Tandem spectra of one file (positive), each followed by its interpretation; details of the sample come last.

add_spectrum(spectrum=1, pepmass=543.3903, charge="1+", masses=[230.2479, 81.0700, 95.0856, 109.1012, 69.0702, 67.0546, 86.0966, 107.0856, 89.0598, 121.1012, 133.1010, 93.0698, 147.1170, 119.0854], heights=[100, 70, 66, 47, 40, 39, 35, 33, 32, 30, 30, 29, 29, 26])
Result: Fragments with one fitting formula: 147.1170 C11H15+, 133.1010 C10H13+, 121.1012 C9H13+, 119.0854 C9H11+, 109.1012 C8H13+, 107.0856 C8H11+, 95.0856 C7H11+, 93.0698 C7H9+, 89.0598 C4H9O2+, 86.0966 C5H12N+, 81.0700 C6H9+, 69.0702 C5H9+, 67.0546 C5H7+. Formula: undetermined. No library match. RT = 5.4 min

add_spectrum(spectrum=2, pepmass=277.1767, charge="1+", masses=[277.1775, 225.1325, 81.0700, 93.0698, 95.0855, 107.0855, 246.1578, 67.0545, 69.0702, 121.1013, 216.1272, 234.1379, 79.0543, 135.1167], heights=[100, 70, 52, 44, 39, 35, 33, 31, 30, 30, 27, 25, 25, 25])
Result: Fragments with one fitting formula: 135.1167 C10H15+, 121.1013 C9H13+, 107.0855 C8H11+, 95.0855 C7H11+, 93.0698 C7H9+, 81.0700 C6H9+, 79.0543 C6H7+, 69.0702 C5H9+, 67.0545 C5H7+. Formula: undetermined. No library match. RT = 5.6 min

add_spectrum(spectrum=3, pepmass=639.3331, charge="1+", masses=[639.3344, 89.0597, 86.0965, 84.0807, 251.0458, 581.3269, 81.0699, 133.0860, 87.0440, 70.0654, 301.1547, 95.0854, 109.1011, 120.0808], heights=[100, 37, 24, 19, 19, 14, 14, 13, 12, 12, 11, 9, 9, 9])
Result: Fragments with one fitting formula: 133.0860 C6H13O3+, 120.0808 C8H10N+, 109.1011 C8H13+, 95.0854 C7H11+, 89.0597 C4H9O2+, 87.0440 C4H7O2+, 86.0965 C5H12N+, 84.0807 C5H10N+, 81.0699 C6H9+, 70.0654 C4H8N+. Ranked ion formulas (unconfirmed): C28H51N2O14+, score 0.21. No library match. RT = 5.1 min

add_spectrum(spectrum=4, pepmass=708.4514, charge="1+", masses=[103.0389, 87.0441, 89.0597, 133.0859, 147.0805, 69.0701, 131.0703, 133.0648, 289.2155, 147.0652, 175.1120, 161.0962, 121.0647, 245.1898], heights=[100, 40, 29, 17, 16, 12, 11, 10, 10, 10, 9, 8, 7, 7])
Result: Ranked ion formulas (unconfirmed): C35H66NO13+, score 0.59. The first would be C35H62O13 as [M+NH4]+. Under C35H66NO13+: fragment formulas: 289.2155 C19H29O2+, 245.1898 C17H25O+, 175.1120 C12H15O+, 161.0962 C11H13O+, 147.0805 C10H11O+, 147.0652 C6H11O4+, 133.0859 C6H13O3+, 133.0648 C9H9O+, 131.0703 C6H11O3+, 121.0647 C8H9O+, 103.0389 C4H7O3+, 89.0597 C4H9O2+, 87.0441 C4H7O2+, 69.0701 C5H9+. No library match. RT = 5.3 min

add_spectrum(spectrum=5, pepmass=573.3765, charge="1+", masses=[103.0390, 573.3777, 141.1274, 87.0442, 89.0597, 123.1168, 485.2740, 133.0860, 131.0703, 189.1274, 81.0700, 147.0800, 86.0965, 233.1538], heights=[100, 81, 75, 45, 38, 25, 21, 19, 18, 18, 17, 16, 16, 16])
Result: Fragments with one fitting formula: 141.1274 C9H17O+, 133.0860 C6H13O3+, 131.0703 C6H11O3+, 123.1168 C9H15+, 103.0390 C4H7O3+, 89.0597 C4H9O2+, 87.0442 C4H7O2+, 86.0965 C5H12N+, 81.0700 C6H9+. Formula: undetermined. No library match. RT = 5.4 min

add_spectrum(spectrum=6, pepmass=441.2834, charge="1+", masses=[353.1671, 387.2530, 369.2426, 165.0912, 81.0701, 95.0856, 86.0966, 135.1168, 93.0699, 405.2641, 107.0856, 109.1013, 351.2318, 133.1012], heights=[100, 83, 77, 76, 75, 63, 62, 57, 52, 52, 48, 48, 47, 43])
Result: Mass differences fit 2 H2O to 405.2641, 3 H2O to 387.2530. Fragments with one fitting formula: 135.1168 C10H15+, 133.1012 C10H13+, 109.1013 C8H13+, 107.0856 C8H11+, 95.0856 C7H11+, 93.0699 C7H9+, 86.0966 C5H12N+, 81.0701 C6H9+. Formula: undetermined. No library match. RT = 5.3 min

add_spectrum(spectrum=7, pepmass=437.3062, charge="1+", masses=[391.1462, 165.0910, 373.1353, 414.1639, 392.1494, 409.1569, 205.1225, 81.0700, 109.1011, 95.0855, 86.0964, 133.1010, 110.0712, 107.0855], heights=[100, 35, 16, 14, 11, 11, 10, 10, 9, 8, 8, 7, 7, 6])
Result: Fragments with one fitting formula: 133.1010 C10H13+, 110.0712 C5H8N3+, 109.1011 C8H13+, 107.0855 C8H11+, 95.0855 C7H11+, 86.0964 C5H12N+, 81.0700 C6H9+. Formula: undetermined. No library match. RT = 5.3 min

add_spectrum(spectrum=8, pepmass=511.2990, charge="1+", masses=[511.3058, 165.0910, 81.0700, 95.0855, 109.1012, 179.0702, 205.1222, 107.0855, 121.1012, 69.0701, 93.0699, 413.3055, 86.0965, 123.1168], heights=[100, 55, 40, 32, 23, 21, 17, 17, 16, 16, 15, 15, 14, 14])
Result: Fragments with one fitting formula: 123.1168 C9H15+, 121.1012 C9H13+, 109.1012 C8H13+, 107.0855 C8H11+, 95.0855 C7H11+, 93.0699 C7H9+, 86.0965 C5H12N+, 81.0700 C6H9+, 69.0701 C5H9+. Ranked ion formulas (unconfirmed): C30H43N2O3S+, score 0.23. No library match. RT = 5.2 min

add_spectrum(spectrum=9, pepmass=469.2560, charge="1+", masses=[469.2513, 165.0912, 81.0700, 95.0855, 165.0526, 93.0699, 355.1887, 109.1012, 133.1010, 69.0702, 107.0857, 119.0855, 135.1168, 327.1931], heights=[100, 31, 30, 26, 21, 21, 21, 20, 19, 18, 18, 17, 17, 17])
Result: Fragments with one fitting formula: 135.1168 C10H15+, 133.1010 C10H13+, 119.0855 C9H11+, 109.1012 C8H13+, 107.0857 C8H11+, 95.0855 C7H11+, 93.0699 C7H9+, 81.0700 C6H9+, 69.0702 C5H9+. Formula: undetermined. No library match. RT = 5.4 min

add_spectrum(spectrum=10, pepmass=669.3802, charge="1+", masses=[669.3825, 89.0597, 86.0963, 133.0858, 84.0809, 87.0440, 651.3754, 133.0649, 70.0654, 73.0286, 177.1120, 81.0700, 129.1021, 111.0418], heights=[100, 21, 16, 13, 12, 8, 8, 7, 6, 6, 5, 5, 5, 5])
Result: Fragments with one fitting formula: 89.0597 C4H9O2+, 87.0440 C4H7O2+, 86.0963 C5H12N+, 84.0809 C5H10N+, 81.0700 C6H9+, 73.0286 C3H5O2+, 70.0654 C4H8N+. Formula: undetermined. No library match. RT = 5.2 min

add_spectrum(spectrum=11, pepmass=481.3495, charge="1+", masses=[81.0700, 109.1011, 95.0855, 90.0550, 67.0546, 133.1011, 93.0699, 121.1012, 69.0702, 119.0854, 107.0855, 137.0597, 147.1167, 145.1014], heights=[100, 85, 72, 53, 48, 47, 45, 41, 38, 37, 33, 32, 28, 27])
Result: Fragments with one fitting formula: 147.1167 C11H15+, 145.1014 C11H13+, 133.1011 C10H13+, 121.1012 C9H13+, 119.0854 C9H11+, 109.1011 C8H13+, 107.0855 C8H11+, 95.0855 C7H11+, 93.0699 C7H9+, 90.0550 C3H8NO2+, 81.0700 C6H9+, 69.0702 C5H9+, 67.0546 C5H7+. Formula: undetermined. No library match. RT = 5.6 min

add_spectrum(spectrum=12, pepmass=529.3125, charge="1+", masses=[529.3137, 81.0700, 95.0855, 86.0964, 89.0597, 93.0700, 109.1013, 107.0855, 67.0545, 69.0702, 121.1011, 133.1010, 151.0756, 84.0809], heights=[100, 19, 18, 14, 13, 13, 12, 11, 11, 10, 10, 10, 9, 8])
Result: Fragments with one fitting formula: 133.1010 C10H13+, 121.1011 C9H13+, 109.1013 C8H13+, 107.0855 C8H11+, 95.0855 C7H11+, 93.0700 C7H9+, 89.0597 C4H9O2+, 86.0964 C5H12N+, 84.0809 C5H10N+, 81.0700 C6H9+, 69.0702 C5H9+, 67.0545 C5H7+. Ranked ion formulas (unconfirmed): C26H45N2O9+, score 0.44. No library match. RT = 5.6 min

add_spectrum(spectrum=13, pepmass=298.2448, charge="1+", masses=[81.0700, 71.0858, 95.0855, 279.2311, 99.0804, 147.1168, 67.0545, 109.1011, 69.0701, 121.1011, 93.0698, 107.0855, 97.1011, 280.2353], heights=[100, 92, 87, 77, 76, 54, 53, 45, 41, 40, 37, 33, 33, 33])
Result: Ion formula probably C18H33O3+. The selected precursor is its M+1 isotope peak. RT = 5.6 min

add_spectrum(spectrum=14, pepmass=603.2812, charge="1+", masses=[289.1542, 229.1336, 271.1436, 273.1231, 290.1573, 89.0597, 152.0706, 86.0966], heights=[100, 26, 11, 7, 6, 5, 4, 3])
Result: Ion formula probably C33H39N4O7+. RT = 5.1 min.
Fragment ions: 289.1542 C16H21N2O3+; 273.1231 C15H17N2O3+; 271.1436 C16H19N2O2+; 229.1336 C14H17N2O+

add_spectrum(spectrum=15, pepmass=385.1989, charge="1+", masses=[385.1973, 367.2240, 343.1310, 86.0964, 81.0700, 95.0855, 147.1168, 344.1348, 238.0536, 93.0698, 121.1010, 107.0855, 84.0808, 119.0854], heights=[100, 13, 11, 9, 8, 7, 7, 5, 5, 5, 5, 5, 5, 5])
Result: Fragments with one fitting formula: 147.1168 C11H15+, 121.1010 C9H13+, 119.0854 C9H11+, 107.0855 C8H11+, 95.0855 C7H11+, 93.0698 C7H9+, 86.0964 C5H12N+, 84.0808 C5H10N+, 81.0700 C6H9+. Formula: undetermined. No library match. RT = 5.3 min

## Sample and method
Organism or sample type: Homo sapiens
Instrument: Q Exactive
Study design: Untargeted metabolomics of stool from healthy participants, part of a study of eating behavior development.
Extract: ethanol-water (9:1)
Clinical group: healthy
Material: stool
Method: C18 RP-UHPLC, Q Exactive, positive mode
Data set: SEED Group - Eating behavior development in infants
